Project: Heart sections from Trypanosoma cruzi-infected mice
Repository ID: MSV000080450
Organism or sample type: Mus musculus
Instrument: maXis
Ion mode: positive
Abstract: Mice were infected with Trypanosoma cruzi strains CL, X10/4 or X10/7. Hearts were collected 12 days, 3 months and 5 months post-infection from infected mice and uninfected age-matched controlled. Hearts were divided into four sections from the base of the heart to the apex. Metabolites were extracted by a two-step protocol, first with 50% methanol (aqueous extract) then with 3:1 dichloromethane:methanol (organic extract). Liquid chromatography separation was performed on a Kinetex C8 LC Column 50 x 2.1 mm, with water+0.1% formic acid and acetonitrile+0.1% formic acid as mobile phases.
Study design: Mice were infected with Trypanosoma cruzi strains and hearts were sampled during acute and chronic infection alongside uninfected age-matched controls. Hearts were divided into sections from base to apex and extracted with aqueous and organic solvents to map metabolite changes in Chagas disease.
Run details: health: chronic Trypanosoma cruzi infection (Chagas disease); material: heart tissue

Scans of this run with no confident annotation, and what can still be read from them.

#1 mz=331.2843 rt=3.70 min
above 20% of base peak: 81.0679 91.0535 [C7H7+] 240.2671 313.2693 | below 20%: 83.0481 [C5H7O+] 119.0903 124.0882 149.0957 [C10H13O+] 239.2447 258.2207
Assignment: Ion formula probably C19H39O4+. (p = 0.85)

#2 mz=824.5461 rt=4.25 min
above 20% of base peak: 184.0727 | below 20%: 86.0956 [C5H12N+] 124.9985 185.0758
Assignment: Ion formula probably C45H79NO10P+.

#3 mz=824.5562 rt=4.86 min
above 20% of base peak: 184.0728 | below 20%: 86.0960 [C5H12N+] 124.9992 185.0756
Assignment: Likely the lipid PC 36:2 (C44H84NO8P, [M+K]+). Another ion of the same compound would help confirm this. (p = 0.73)

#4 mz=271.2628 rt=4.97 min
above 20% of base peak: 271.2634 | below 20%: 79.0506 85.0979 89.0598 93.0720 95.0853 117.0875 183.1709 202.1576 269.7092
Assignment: Likely formula C17H34O2 ([M+H]+, ion C17H35O2+).

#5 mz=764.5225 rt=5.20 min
above 20% of base peak: 86.0956 [C5H12N+] 184.0727 | below 20%: 79.0536 [C6H7+] 81.0694 [C6H9+] 91.0535 [C7H7+] 95.0848 [C7H11+] 124.9992 185.0766 623.5045 627.5318 [C41H71O4+]
Assignment: Ion formula probably C43H75NO8P+. Likely class: Glycerophospholipids. (p = 0.76)

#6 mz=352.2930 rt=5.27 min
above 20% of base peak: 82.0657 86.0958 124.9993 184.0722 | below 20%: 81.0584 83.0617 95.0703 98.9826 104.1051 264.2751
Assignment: By mass alone: 86.0958 C5H12N+, 82.0657 C5H8N+.

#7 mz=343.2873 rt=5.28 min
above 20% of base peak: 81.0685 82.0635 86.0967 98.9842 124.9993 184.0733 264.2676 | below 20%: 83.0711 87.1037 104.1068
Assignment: By mass alone: 104.1068 C5H14NO+, 86.0967 C5H12N+.

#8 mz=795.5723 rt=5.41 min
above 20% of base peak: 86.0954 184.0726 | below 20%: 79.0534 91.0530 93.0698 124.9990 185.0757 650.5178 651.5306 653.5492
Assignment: The ion is C45H81NO8P+. Likely class: Glycerophospholipids. What was isolated is the M+1 isotope of that ion. (p = 0.94)

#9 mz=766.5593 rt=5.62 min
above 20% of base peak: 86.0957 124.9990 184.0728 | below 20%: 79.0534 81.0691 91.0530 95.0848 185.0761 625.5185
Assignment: By mass alone: 91.0530 C7H7+, 86.0957 C5H12N+.

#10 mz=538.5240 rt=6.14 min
above 20% of base peak: 82.0653 [C5H8N+] 264.2685 [C18H34N+] 265.2751 | below 20%: 81.0695 [C6H9+] 93.0691 [C7H9+] 95.0701 95.0848 [C7H11+] 252.2713 256.2685 282.2806
Assignment: Likely the lipid Cer 34:1;O2 (C34H67NO3, [M+H]+). (p = 0.75)

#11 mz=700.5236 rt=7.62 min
above 20% of base peak: 81.0690 [C6H9+] 83.0841 [C6H11+] 95.0850 [C7H11+] 184.0717 337.2737 [C21H37O3+] 339.2867 [C21H39O3+] | below 20%: 86.0988 121.1011 [C9H13+] 266.2791 311.2550 [C19H35O3+]
Assignment: Ion formula probably C39H75NO7P+. Likely class: Glycerophospholipids. (p = 0.74)

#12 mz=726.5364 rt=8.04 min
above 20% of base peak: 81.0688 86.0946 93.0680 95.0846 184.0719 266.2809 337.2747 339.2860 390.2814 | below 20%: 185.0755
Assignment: By mass alone: 95.0846 C7H11+, 81.0688 C6H9+.

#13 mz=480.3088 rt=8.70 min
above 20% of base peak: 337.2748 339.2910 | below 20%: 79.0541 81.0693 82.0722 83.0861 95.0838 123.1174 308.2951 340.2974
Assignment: The ion is C23H47NO7P+. This scan alone may not settle the call.

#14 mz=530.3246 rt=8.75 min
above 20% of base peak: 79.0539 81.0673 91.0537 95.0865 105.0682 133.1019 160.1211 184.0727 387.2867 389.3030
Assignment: Tentative formulas, best first: C25H50NNaO7P+ 0.11. Losses from the precursor: C2H8NO4P to 389.3030. By mass alone: 91.0537 C7H7+, 79.0539 C6H7+.

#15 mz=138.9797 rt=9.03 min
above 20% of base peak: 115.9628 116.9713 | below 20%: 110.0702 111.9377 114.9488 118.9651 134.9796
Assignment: Reads as inorganic or metal-containing ion. (p = 0.80)

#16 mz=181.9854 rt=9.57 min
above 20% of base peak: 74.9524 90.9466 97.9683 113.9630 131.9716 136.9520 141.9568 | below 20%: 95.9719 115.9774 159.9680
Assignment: Reads as inorganic or metal-containing ion. (p = 0.80)
